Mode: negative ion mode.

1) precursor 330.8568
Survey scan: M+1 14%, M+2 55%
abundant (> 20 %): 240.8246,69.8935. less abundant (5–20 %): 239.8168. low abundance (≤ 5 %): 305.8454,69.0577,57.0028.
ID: Reads as inorganic or metal-containing ion. Retention time: 25.8 min. Energy setting: 21.5.

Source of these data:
Organism: Solanum lycopersicum
MS platform: Thermo Q Exactive Plus Orbitrap
Preparation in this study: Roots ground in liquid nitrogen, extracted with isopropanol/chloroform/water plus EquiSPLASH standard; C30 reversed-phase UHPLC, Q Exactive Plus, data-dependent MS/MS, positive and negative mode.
This injection: material: roots; method: C30 reversed phase, negative mode; strain: Moneymaker; treatment: control (no waterlogging); extract: isopropanol/chloroform/methanol lipid extraction
Title: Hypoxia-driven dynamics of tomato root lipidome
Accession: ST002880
